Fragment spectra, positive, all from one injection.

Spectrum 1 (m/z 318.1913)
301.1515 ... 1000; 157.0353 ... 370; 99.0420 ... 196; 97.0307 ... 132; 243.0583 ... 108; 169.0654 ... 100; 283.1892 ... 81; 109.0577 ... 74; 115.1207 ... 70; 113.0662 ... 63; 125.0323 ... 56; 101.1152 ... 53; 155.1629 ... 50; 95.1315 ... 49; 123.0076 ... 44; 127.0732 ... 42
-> Ion formula probably C15H28NO6+. A better scan would help confirm this. Retention 431 s.

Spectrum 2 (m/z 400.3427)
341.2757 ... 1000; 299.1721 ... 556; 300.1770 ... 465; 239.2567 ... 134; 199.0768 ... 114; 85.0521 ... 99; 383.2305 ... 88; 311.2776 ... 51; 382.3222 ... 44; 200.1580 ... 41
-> Ion formula probably C23H46NO4+. A better scan would help confirm this. Some main peaks are unassigned, so the spectrum may be mixed. Retention 437 s.

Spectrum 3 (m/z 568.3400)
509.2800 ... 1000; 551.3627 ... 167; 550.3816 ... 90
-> Ion formula C28H52NNaO7P+; adduct and structure open. A better scan would help confirm this. Some main peaks are unassigned, so the spectrum may be mixed. Retention 442 s.

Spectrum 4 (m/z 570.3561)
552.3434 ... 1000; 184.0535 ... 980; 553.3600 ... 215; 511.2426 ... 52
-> Ion formula probably C30H53NO7P+. A better scan would help confirm this. Retention 408 s.

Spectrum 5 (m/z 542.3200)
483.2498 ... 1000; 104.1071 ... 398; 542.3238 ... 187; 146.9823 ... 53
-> C26H50NNaO7P+; most likely C26H50NO7P as [M+Na]+. No structure assigned. Likely class: Glycerophospholipids. (p = 0.96). Retention 409 s.
Annotated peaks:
  104.1071 C5H14NO+
  146.9823 C2H5NaO4P+
  483.2498 C23H41NaO7P+ (C3H9N lost)
  542.3238 C26H50NNaO7P+ precursor

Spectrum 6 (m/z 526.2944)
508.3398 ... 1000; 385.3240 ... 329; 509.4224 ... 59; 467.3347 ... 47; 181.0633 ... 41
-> Ion formula probably C27H45NO7P+. A better scan would help confirm this. Retention 407 s.

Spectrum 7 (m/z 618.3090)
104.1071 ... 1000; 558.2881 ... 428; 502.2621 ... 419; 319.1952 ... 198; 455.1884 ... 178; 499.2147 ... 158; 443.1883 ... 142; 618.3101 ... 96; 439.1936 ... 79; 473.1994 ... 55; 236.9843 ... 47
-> Losses from the precursor: C2H4O2 to 558.2881. Small ions: 104.1071 C5H14NO+. No confident formula. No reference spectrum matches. Retention 417 s.

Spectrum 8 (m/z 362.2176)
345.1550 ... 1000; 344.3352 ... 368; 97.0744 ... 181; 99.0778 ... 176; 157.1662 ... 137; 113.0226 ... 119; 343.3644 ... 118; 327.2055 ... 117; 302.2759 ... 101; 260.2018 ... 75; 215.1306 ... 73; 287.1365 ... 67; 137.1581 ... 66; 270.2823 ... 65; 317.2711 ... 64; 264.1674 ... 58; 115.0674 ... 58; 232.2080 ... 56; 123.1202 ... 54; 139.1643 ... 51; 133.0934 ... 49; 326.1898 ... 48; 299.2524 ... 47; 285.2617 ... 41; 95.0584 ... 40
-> Ion formula C17H32NO7+; adduct and structure open. A better scan would help confirm this. Retention 421 s.

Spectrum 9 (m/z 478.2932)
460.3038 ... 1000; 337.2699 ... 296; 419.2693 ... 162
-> Ion formula C23H45NO7P+; adduct and structure open. A better scan would help confirm this. Retention 433 s.

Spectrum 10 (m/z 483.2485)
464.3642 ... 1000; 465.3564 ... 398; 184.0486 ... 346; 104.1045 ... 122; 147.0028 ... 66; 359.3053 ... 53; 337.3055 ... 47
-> Ion formula probably C23H41NaO7P+. Another ion of the same compound would help confirm this. Some main peaks are unassigned, so the spectrum may be mixed. Retention 412 s.

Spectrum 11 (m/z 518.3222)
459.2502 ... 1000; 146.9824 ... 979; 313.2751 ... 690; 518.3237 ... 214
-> Tentatively the lipid LPC 16:0 (C24H50NO7P, [M+Na]+). (p = 0.64). Retention 435 s.
Annotated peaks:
  146.9824 C2H5NaO4P+
  313.2751 C19H37O3+
  459.2502 C21H41NaO7P+ (C3H9N lost)
  518.3237 C24H50NNaO7P+ precursor

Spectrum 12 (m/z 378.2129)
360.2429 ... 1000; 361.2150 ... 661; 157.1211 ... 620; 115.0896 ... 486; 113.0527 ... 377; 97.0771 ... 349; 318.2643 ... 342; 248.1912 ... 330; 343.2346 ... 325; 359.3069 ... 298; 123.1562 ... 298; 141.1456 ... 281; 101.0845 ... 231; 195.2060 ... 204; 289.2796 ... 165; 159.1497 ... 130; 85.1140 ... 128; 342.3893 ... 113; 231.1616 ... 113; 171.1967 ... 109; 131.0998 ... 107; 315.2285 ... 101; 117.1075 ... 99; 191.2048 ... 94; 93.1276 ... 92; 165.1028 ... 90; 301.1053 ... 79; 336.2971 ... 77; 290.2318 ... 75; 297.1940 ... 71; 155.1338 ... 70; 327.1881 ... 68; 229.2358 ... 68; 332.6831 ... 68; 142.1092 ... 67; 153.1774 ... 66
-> Small ions: 165.1028 C9H13N2O+, 159.1497 C8H19N2O+. No confident formula. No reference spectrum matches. Retention 440 s.

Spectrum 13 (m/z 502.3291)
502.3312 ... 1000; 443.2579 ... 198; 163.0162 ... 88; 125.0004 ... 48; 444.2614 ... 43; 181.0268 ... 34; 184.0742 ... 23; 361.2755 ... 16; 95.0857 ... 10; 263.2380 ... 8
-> Probably LPC O-18:4, C26H48NO6P, as [M+H]+. (p = 0.87). Retention 412 s.
Annotated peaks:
  95.0857 C7H11+
  125.0004 C2H6O4P+
  163.0162 C5H8O4P+
  181.0268 C5H10O5P+
  184.0742 C5H15NO4P+
  263.2380 C18H31O+
  361.2755 C23H37O3+
  443.2579 C23H40O6P+ (C3H9N lost)
  502.3312 C26H49NO6P+ precursor

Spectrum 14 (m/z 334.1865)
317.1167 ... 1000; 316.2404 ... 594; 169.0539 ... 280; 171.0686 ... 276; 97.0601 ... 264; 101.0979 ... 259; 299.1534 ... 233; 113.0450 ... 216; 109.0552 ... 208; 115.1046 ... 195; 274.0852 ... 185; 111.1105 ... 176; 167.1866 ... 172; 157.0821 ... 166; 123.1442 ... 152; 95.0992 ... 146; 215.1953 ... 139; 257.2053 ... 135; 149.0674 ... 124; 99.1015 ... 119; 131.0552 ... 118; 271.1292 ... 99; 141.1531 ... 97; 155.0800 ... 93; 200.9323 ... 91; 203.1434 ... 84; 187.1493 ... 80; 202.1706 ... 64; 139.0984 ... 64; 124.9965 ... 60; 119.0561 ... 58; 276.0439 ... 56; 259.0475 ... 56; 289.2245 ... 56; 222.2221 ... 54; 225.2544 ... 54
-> Ion formula C15H28NO7+; adduct and structure open. A better scan would help confirm this. Retention 426 s.

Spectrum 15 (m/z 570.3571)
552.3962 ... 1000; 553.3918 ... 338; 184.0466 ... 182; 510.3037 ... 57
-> Ion formula C30H53NO7P+; adduct and structure open. A better scan would help confirm this. Some main peaks are unassigned, so the spectrum may be mixed. Retention 440 s.

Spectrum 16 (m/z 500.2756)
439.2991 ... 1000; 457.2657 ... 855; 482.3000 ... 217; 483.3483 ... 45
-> Ion formula C23H44NNaO7P+; adduct and structure open. A better scan would help confirm this. Retention 426 s.

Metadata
Species: Homo sapiens
Acquired on: LTQ Velos ETD
Study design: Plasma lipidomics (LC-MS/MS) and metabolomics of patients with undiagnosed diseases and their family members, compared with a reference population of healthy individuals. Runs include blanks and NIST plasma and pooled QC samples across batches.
Material: blood plasma
Method: LC-MS/MS lipidomics, positive mode
Data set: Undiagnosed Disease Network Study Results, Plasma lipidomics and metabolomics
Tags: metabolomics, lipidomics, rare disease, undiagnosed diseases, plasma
